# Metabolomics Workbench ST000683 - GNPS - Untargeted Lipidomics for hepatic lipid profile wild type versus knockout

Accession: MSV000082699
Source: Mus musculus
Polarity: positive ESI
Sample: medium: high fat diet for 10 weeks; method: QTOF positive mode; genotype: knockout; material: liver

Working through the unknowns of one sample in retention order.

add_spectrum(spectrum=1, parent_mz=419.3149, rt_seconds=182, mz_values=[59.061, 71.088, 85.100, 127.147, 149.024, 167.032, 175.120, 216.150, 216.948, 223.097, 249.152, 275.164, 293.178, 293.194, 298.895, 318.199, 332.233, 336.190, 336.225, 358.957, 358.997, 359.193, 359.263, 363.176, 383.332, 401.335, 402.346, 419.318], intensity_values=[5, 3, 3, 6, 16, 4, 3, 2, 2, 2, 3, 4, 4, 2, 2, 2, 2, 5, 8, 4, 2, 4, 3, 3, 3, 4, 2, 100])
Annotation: Low-mass fragments fit 127.147 C9H19+, 85.100 C6H13+, 59.061 C2H7N2+.

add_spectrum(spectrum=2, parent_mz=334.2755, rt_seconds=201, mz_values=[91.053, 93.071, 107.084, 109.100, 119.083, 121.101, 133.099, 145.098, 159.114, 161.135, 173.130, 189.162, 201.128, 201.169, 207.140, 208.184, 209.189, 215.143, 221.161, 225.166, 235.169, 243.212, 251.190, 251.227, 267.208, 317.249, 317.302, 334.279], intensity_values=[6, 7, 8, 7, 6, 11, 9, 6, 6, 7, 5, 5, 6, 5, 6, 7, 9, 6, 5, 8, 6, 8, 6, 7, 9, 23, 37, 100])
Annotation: Mass differences fit NH3 to 317.249, C3H9NO2 to 243.212. Low-mass fragments fit 121.101 C9H13+.

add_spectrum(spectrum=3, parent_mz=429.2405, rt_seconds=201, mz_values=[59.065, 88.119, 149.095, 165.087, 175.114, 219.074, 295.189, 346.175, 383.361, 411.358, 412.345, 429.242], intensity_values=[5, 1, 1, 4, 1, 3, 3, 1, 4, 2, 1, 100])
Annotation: Best ion formula, uncertain: C24H38KO4+. This ion alone may not settle the call.

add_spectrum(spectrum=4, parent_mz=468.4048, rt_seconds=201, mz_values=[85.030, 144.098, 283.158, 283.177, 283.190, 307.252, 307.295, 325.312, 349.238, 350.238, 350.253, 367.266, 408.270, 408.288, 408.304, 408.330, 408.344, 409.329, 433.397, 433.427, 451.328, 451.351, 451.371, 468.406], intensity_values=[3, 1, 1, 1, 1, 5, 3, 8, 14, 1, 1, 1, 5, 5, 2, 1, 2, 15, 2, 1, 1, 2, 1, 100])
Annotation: A weak lead: CAR 21:1, C28H54NO4, [M]+.

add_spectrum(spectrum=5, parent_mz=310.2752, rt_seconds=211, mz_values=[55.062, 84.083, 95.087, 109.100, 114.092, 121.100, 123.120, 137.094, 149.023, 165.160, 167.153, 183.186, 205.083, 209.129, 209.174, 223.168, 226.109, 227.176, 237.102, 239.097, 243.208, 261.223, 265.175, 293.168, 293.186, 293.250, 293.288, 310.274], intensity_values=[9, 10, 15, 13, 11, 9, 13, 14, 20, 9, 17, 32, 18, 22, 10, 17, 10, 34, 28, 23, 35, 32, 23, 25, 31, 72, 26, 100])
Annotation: Best ion formula, uncertain: C19H36NO2+.

add_spectrum(spectrum=6, parent_mz=515.3342, rt_seconds=212, mz_values=[59.062, 125.106, 126.021, 175.034, 231.089, 318.321, 336.335, 354.343, 389.303, 453.332, 455.308, 455.327, 462.284, 471.341, 480.266, 498.361, 498.379, 515.330], intensity_values=[1, 2, 1, 1, 2, 2, 2, 2, 1, 15, 3, 2, 1, 34, 2, 1, 1, 100], ion=["", "", "", "", "", "", "", "", "", "C28H46NaO3+", "", "", "", "C28H48NaO4+", "", "", "", "C29H48NaO6+ precursor"])
Annotation: Best ion formula, uncertain: C29H48NaO6+. This scan alone may not settle the call. Estimated probability 0.68.

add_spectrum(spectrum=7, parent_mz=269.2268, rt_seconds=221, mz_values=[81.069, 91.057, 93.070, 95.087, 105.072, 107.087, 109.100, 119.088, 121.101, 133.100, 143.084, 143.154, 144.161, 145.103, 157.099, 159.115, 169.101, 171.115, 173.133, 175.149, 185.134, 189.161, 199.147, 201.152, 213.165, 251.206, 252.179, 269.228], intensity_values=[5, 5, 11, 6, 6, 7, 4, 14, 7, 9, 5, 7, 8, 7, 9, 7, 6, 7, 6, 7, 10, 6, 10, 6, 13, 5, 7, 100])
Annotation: Best ion formula, uncertain: C20H29+.

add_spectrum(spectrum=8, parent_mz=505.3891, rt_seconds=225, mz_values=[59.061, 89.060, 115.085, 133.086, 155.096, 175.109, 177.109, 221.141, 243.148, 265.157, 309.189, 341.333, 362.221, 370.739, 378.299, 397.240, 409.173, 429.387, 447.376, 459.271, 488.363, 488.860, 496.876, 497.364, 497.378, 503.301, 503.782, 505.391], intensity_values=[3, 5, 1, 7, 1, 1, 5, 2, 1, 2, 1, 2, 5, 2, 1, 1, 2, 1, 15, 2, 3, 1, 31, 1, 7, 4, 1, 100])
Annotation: Low-mass fragments fit 89.060 C4H9O2+, 59.061 C2H7N2+.

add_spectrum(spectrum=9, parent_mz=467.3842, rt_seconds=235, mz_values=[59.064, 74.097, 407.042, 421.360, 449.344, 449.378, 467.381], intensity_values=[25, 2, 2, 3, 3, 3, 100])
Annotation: Best ion formula, uncertain: C27H51N2O4+. This ion alone may not settle the call.

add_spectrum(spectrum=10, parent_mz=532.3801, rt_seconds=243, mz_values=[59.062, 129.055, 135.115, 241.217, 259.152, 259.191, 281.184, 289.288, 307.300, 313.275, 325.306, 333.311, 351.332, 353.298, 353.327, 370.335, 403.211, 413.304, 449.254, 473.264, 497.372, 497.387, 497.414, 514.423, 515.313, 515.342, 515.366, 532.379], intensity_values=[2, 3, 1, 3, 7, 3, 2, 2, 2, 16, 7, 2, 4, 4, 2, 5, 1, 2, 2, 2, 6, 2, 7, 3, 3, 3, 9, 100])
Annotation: Unassigned.

add_spectrum(spectrum=11, parent_mz=684.5620, rt_seconds=254, mz_values=[59.062, 89.060, 133.085, 177.112, 221.142, 293.205, 297.316, 341.341, 353.212, 367.258, 369.358, 385.341, 385.365, 415.252, 493.385, 602.410, 611.388, 616.167, 643.279, 649.477, 649.517, 667.362, 667.534, 682.373, 684.561], intensity_values=[1, 1, 2, 1, 1, 1, 1, 1, 1, 1, 1, 1, 1, 2, 1, 1, 1, 1, 1, 1, 1, 2, 17, 1, 100], ion=["", "", "", "", "", "", "", "C22H45O2+", "", "", "", "", "", "C18H39O10+", "", "", "", "", "", "", "", "", "C36H75O10+", "", "C36H78NO10+ precursor"])
Annotation: [M+NH4]+ of C36H74O10; a weak lead is CCCCCCCCCCCCCCCCCCOCCOCCOCCOCCOCCOCCOCCOCCOCCO or something close to it. Class: Organooxygen compounds. Estimated probability 0.53.
Candidates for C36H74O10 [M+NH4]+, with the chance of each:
53% CCCCCCCCCCCCCCCCCCOCCOCCOCCOCCOCCOCCOCCOCCOCCO
47% something else

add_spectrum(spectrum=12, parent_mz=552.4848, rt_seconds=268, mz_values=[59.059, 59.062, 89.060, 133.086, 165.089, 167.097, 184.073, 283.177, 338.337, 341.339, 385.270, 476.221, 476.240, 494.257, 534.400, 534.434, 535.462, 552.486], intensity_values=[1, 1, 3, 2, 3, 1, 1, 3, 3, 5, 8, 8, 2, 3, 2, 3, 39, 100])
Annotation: Best ion formula, uncertain: C30H66NO7+. This scan alone may not settle the call.

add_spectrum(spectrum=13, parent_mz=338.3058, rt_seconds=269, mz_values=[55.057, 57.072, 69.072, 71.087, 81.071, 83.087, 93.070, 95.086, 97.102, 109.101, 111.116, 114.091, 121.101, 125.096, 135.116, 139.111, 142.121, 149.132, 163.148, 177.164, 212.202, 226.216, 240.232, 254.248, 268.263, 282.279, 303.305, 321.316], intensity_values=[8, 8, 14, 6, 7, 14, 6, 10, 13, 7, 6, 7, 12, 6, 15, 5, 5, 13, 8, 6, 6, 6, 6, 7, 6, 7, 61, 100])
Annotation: Low-mass fragments fit 163.148 C12H19+, 121.101 C9H13+, 111.116 C8H15+, 109.101 C8H13+, 97.102 C7H13+, 95.086 C7H11+, 93.070 C7H9+, 83.087 C6H11+.

add_spectrum(spectrum=14, parent_mz=762.5042, rt_seconds=271, mz_values=[184.075, 311.258, 313.275, 337.272, 360.332, 372.319, 413.261, 413.280, 425.296, 425.323, 425.347, 573.491, 621.489, 702.239, 702.441, 706.369, 719.480, 727.496, 744.527, 744.557, 745.497, 762.514], intensity_values=[4, 33, 3, 35, 1, 3, 5, 2, 1, 1, 2, 3, 42, 2, 1, 1, 1, 4, 1, 2, 18, 100], ion=["C12H10NO+", "C19H35O3+", "C19H37O3+", "C21H37O3+", "", "", "", "", "", "", "", "", "C41H65O4+", "", "", "", "", "C43H70NO6P+•", "", "", "", "C43H73NO8P+ precursor"])
Annotation: Best ion formula, uncertain: C43H73NO8P+. Class: Glycerophospholipids. Estimated probability 0.83.

add_spectrum(spectrum=15, parent_mz=355.3692, rt_seconds=272, mz_values=[83.087, 97.102, 135.117, 303.304, 321.316, 338.341, 355.369], intensity_values=[2, 2, 2, 11, 17, 100, 3], ion=["", "", "", "", "", "C22H44NO+", "C22H47N2O+ precursor"])
Annotation: Best ion formula, uncertain: C22H47N2O+. Estimated probability 0.81.

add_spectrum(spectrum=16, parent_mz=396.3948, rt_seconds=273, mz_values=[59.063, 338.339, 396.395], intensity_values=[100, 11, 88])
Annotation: Best ion formula, uncertain: C24H50N3O+. This ion alone may not settle the call. Much of the strong signal is not assigned to this ion.

add_spectrum(spectrum=17, parent_mz=865.5009, rt_seconds=279, mz_values=[184.068, 219.175, 244.168, 361.275, 383.271, 385.265, 407.265, 475.398, 481.231, 481.260, 501.786, 505.231, 578.534, 587.391, 621.308, 621.341, 622.309, 624.496, 624.517, 643.290, 805.272, 806.513, 847.565, 863.457, 865.497], intensity_values=[1, 2, 1, 2, 1, 1, 2, 1, 8, 1, 1, 13, 1, 1, 2, 1, 1, 2, 1, 1, 1, 2, 1, 1, 100], ion=["", "C15H23O+", "", "C23H37O3+", "", "", "", "", "C23H39NaO7P+", "", "", "C25H39NaO7P+", "", "", "", "", "", "", "", "", "", "", "", "", "C48H75NaO10P+ precursor"])
Annotation: Likely formula C48H75O10P ([M+Na]+, ion C48H75NaO10P+). Class: Glycerophospholipids. This scan alone may not settle the call. Estimated probability 0.86.

add_spectrum(spectrum=18, parent_mz=288.2899, rt_seconds=282, mz_values=[97.065, 123.118, 207.207, 217.196, 229.218, 235.213, 253.214, 253.230, 271.224, 271.262, 288.291], intensity_values=[3, 2, 2, 7, 5, 3, 12, 2, 7, 100, 28], ion=["", "", "", "", "", "", "", "", "", "C17H35O2+", "C17H38NO2+ precursor"])
Annotation: Best ion formula, uncertain: C17H38NO2+. Estimated probability 0.90.
Candidates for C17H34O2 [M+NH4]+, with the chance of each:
21% 4,11-dimethylpentadecanoic acid, CCCCC(C)CCCCCCC(C)CCC(=O)O
19% FA 17:0, CCCCCCCCCCCCCCCCC(=O)O
60% something else

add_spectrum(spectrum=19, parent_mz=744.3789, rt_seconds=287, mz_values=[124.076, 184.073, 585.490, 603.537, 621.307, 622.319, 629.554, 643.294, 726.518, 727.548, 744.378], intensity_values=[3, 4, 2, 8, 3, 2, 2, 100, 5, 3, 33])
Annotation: Candidate ion formulas, none certain: C36H58NO15+, score 0.10.
